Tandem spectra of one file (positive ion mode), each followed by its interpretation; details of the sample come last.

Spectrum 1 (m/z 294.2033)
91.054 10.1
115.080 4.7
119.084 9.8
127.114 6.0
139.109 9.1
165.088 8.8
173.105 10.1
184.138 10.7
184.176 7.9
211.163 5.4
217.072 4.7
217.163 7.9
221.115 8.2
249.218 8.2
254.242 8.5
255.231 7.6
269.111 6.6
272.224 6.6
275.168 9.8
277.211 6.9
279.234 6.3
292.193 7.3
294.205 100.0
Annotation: The ion is C15H29NNaO3+. This ion alone may not settle the call. tR 343 s.

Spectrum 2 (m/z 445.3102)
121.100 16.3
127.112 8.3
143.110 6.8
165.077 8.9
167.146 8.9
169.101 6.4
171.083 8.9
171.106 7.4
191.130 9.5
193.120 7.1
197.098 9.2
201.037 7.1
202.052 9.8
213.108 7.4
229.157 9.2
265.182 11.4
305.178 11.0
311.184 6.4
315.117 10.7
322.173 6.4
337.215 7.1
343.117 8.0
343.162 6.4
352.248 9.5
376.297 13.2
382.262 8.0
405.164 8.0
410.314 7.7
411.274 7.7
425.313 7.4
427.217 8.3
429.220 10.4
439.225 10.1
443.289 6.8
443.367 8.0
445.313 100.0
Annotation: Tentative composition C22H46NaO7+. This ion alone may not settle the call. tR 344 s.

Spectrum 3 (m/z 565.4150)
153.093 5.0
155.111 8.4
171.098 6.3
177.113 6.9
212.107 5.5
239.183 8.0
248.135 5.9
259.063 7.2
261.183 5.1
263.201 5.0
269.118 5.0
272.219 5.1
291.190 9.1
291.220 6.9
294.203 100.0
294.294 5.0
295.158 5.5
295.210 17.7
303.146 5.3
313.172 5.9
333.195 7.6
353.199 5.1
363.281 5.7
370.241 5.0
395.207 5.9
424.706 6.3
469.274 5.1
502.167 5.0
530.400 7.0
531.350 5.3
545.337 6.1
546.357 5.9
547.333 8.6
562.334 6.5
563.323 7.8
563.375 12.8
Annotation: [2M+Na]+ of C15H29NO3; a weak lead is 2-(dodecanoylamino)propanoic acid, CCCCCCCCCCCC(=O)NC(C)C(=O)O or something close to it. This ion alone may not settle the call. (p = 0.67). tR 345 s.
Fragment ions: 171.098: C7H16NaO3+ | 291.190: C13H27N2O5+ | 295.210: C14H31O6+ | 313.172: C13H26N2NaO5+

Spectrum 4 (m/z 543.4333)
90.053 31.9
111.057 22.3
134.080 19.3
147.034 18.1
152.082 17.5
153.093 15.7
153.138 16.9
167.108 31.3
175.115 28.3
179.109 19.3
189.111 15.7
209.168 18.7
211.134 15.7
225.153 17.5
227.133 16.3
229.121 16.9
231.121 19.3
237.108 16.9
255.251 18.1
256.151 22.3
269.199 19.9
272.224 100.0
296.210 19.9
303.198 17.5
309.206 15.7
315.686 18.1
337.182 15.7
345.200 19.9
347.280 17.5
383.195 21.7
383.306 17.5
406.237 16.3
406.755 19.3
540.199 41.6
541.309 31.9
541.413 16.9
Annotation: The ion is C30H59N2O6+. This scan alone may not settle the call. tR 346 s.

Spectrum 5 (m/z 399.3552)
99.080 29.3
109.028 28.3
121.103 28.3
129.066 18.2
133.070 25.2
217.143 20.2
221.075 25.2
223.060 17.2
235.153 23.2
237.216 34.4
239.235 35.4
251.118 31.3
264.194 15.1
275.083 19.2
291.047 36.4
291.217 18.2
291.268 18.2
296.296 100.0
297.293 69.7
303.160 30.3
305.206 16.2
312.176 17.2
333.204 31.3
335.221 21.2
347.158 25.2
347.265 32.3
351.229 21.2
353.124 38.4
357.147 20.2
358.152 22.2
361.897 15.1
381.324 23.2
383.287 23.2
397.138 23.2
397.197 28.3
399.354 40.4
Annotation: Tentative composition C23H47N2O3+. This scan alone may not settle the call. Much of the strong signal is not assigned to this ion. tR 354 s.

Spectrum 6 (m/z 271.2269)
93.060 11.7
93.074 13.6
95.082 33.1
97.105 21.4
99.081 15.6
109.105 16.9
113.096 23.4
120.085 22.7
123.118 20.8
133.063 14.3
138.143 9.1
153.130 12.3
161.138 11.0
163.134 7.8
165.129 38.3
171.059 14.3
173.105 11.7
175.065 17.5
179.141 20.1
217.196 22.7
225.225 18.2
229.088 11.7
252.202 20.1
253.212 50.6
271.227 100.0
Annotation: Tentative composition C16H31O3+. Much of the strong signal is not assigned to this ion. tR 355 s.

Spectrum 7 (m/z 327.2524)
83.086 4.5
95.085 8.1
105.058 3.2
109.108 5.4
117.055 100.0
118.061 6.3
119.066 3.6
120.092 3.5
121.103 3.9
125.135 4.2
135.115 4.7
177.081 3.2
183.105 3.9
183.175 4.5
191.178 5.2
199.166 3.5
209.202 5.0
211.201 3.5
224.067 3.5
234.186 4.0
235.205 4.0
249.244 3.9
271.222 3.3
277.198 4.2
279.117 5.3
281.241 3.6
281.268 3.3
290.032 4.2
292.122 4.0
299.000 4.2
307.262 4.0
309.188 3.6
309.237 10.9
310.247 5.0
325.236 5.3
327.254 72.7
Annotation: Tentative composition C19H35O4+. (p = 0.59). tR 356 s.
Fragment ions: 83.086: C6H11+ | 95.085: C7H11+ | 117.055: C5H9O3+ | 183.175: C12H23O+ | 191.178: C14H23+ | 235.205: C16H27O+ loss of C3H8O3 | 327.254: C19H35O4+ (precursor)

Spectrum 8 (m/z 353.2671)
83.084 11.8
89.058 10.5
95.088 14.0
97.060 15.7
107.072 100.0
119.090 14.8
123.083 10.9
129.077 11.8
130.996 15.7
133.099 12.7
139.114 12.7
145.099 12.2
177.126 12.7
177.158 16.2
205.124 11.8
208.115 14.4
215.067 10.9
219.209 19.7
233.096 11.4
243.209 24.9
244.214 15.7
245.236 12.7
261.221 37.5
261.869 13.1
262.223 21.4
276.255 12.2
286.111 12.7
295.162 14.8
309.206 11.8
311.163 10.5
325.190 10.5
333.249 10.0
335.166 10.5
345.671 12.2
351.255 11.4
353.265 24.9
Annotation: Tentative composition C21H37O4+. This scan alone may not settle the call. Much of the strong signal is not assigned to this ion. tR 361 s.

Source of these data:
Sample origin: Homo sapiens
Instrument: maXis
Study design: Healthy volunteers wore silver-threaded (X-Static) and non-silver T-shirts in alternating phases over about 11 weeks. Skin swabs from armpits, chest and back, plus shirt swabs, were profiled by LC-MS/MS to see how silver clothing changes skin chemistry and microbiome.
Sample metadata: material: skin swab, upper back; clinical group: healthy; time: Week 9; method: reverse phase C18, positive ESI, Maxis Impact II
Title: Lululemon clothes study
Tags: clothes, beauty
